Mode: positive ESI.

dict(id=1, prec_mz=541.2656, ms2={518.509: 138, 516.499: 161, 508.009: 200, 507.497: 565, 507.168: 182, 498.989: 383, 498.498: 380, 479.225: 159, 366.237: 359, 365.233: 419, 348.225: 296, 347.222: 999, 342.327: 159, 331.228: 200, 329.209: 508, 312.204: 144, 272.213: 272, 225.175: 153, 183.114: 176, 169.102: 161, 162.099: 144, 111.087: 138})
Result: Tentative composition C27H41O11+. A better scan would help confirm this. Retention 3.6 min.

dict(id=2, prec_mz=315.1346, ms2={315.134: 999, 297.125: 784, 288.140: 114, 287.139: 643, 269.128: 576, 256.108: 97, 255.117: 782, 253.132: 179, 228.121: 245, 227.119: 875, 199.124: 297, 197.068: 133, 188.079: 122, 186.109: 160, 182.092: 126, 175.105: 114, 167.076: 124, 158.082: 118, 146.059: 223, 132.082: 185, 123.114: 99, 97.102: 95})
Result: Ion C17H19N2O4+, likely [M+H]+ of C17H18N2O4; structure open. Retention 3.7 min.

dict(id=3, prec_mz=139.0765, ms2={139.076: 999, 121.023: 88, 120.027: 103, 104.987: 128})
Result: Tentative composition C8H11O2+. A better scan would help confirm this. Retention 3.7 min.

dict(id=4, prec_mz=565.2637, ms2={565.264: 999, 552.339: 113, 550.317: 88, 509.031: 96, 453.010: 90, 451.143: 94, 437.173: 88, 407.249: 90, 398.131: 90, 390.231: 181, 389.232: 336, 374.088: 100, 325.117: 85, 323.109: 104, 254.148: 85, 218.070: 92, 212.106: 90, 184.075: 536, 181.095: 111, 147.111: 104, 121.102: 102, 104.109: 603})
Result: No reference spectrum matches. Formula: undetermined. Losses from the precursor: C6H8O6 to 389.232. Small ions: 121.102 C9H13+, 104.109 C5H14NO+. Retention 3.7 min.

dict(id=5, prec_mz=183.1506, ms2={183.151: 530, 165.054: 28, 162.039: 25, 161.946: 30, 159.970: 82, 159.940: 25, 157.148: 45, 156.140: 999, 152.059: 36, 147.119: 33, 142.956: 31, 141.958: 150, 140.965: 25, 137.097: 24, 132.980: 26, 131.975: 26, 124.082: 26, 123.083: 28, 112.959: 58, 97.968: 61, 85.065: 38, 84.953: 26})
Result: Ion C10H19N2O+, likely [M+H]+ of C10H18N2O; structure open. A better scan would help confirm this. Retention 3.7 min.
Peak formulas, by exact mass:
m/z 183.151 C10H19N2O+ (precursor)
m/z 156.140 C9H18NO+ (HCN lost)

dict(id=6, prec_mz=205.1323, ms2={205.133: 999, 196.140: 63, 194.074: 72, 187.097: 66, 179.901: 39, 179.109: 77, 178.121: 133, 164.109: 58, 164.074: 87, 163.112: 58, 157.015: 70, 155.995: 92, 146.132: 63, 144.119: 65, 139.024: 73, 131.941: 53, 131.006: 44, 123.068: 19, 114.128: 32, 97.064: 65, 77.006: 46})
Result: Tentative composition C10H18N2NaO+. A better scan would help confirm this. Retention 3.7 min.

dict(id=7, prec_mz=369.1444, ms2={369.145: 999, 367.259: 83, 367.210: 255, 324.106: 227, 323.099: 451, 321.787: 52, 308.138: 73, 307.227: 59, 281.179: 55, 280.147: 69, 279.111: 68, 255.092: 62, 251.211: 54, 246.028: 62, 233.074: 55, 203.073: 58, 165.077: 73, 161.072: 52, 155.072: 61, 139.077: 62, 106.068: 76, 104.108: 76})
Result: Ion formula C20H21N2O5+; adduct and structure open. A better scan would help confirm this. Retention 3.8 min.

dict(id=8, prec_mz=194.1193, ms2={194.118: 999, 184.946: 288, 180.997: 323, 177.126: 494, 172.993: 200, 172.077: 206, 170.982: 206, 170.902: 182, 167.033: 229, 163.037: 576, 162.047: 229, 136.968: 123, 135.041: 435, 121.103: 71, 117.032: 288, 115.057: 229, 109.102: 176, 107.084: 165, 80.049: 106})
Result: Ion formula C11H16NO2+; adduct and structure open. A better scan would help confirm this. Some main peaks are unassigned, so the spectrum may be mixed. Retention 3.8 min.

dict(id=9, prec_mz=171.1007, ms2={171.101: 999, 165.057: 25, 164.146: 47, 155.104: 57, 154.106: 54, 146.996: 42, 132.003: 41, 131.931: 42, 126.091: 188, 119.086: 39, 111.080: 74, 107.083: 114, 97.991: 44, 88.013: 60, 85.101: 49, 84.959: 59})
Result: Tentative composition C9H15O3+. A better scan would help confirm this. Retention 3.8 min.

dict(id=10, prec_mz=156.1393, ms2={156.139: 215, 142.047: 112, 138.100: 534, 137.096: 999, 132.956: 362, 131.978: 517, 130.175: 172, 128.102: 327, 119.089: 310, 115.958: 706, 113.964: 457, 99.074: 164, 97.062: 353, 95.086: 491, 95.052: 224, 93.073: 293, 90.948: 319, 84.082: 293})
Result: Tentative composition C9H18NO+. A better scan would help confirm this. Some main peaks are unassigned, so the spectrum may be mixed. Retention 3.8 min.

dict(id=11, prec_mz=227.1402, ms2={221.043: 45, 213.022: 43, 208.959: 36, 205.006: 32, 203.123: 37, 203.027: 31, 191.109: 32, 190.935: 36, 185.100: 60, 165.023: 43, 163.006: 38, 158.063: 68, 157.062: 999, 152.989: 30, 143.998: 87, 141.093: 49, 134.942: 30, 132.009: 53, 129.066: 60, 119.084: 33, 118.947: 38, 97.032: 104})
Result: Tentative composition C11H19N2O3+. A better scan would help confirm this. Retention 3.9 min.
Possible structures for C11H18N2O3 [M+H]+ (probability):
pentobarbital, CCCC(C)C1(CC)C(=O)NC(=O)NC1=O (0.25)
Amobarbital, CCC1(CCC(C)C)C(=O)N=C(O)NC1=O (0.14)
not listed (0.61)
Peak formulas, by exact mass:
m/z 157.062 C6H9N2O3+ (C5H10 lost)
m/z 129.066 C5H9N2O2+ (C6H10O lost)

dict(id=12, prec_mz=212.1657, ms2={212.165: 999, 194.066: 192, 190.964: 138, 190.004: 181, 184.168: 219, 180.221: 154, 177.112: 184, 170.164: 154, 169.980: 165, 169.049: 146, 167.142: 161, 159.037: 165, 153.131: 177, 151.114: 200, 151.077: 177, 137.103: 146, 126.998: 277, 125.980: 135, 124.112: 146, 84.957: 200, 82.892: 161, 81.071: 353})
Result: Tentative composition C12H22NO2+. Some main peaks are unassigned, so the spectrum may be mixed. Retention 3.9 min.

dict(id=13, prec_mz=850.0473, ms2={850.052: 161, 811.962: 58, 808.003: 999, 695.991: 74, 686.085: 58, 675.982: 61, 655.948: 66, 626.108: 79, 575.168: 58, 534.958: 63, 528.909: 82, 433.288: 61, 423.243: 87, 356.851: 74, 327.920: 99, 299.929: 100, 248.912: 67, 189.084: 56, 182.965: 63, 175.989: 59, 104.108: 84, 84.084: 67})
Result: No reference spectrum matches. Formula: undetermined. Losses from the precursor: C3H6 to 808.003. Small ions: 104.108 C5H14NO+. Retention 3.9 min.

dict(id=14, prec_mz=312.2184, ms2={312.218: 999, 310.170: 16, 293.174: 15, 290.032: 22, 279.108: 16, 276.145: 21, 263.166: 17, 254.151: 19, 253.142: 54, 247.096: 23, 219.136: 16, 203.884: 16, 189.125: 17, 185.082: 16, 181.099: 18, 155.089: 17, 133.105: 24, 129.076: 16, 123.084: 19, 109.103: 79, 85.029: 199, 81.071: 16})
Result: Tentative composition C17H30NO4+. Class: Fatty Acyls. Retention 3.9 min.
Peak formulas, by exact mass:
m/z 312.218 C17H30NO4+ (precursor)
m/z 263.166 C16H23O3+ (CH7NO lost)
m/z 185.082 C9H13O4+
m/z 109.103 C8H13+
m/z 85.029 C4H5O2+
m/z 81.071 C6H9+

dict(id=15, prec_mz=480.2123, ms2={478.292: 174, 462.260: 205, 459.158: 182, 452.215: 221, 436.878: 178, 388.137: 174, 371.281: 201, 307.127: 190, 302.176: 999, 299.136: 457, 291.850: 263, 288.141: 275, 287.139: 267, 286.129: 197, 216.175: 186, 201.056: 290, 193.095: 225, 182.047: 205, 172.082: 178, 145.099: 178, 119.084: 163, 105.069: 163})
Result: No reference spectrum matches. Formula: undetermined. Retention 4.0 min.

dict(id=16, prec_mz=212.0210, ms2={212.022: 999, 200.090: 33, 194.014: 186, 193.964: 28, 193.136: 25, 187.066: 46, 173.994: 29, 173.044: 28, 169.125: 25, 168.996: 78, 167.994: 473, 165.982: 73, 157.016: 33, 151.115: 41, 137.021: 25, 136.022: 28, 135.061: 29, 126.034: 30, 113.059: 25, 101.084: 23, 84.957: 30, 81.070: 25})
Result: Tentative composition C9H10NOS2+. Retention 4.0 min.
Possible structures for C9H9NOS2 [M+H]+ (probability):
2-(1,3-benzothiazol-2-ylsulfanyl)ethanol, OCCSc1nc2ccccc2s1 (0.43)
not listed (0.57)
Peak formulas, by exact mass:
m/z 212.022 C9H10NOS2+ (precursor)
m/z 167.994 C7H6NS2+ (C2H4O lost)
m/z 157.016 C7H9S2+ (C2HNO lost)
m/z 136.022 C7H6NS+ (C2H4OS lost)
m/z 81.070 C6H9+

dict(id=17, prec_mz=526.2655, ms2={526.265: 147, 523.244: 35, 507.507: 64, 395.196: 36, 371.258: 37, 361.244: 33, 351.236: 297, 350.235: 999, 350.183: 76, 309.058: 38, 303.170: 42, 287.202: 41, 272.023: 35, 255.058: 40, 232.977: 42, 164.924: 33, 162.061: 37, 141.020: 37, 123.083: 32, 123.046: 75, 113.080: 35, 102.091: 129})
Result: Tentative composition C26H40NO10+. A better scan would help confirm this. Retention 4.0 min.
Peak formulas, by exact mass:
m/z 526.265 C26H40NO10+ (precursor)
m/z 351.236 C24H31O2+
m/z 350.235 C20H32NO4+
m/z 350.183 C15H28NO8+
m/z 287.202 C19H27O2+
m/z 123.046 C7H7O2+

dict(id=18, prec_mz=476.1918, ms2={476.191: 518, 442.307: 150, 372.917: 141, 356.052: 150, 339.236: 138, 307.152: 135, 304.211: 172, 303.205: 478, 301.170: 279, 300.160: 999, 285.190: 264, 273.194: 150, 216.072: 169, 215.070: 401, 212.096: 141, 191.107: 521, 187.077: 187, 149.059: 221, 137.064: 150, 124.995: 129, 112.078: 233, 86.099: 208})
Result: Tentative composition C24H30NO9+. A better scan would help confirm this. Retention 4.0 min.

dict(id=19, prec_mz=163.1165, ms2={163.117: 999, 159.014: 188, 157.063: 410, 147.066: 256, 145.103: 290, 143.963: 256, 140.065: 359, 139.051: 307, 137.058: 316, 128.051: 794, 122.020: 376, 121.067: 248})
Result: Tentative composition C8H19OS+. A better scan would help confirm this. Some main peaks are unassigned, so the spectrum may be mixed. Retention 4.1 min.

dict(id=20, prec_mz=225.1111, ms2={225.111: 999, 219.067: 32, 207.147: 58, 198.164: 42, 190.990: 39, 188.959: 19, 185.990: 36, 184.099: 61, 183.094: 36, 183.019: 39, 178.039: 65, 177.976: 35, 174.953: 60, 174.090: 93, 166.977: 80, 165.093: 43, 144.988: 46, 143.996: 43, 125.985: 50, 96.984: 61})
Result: Tentative composition C10H18NaO4+. This ion alone may not settle the call. Retention 4.1 min.

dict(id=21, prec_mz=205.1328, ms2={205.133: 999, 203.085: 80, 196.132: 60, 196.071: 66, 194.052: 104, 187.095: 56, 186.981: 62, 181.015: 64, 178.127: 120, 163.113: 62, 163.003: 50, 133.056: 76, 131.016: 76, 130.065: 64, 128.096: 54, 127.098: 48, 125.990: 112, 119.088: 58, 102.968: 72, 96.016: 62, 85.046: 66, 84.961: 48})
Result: Tentative composition C10H18N2NaO+. This ion alone may not settle the call. Retention 4.1 min.

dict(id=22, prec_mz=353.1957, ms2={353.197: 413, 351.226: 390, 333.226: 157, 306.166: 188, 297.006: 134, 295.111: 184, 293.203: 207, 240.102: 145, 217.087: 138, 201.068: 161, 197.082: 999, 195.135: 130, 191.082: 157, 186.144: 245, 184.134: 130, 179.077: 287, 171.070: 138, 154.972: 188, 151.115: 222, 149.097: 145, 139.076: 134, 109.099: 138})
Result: Tentative composition C19H29O6+. A better scan would help confirm this. Some main peaks are unassigned, so the spectrum may be mixed. Retention 4.1 min.

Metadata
Organism: Homo sapiens
Acquired on: maXis 4G
Preparation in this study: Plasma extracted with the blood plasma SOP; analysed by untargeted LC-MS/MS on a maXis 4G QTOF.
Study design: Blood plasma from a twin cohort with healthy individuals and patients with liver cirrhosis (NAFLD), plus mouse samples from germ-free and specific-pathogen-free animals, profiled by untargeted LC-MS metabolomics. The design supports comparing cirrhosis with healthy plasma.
Clinical group: healthy
Material: blood plasma
Data set: Nobel twin study blood plasma
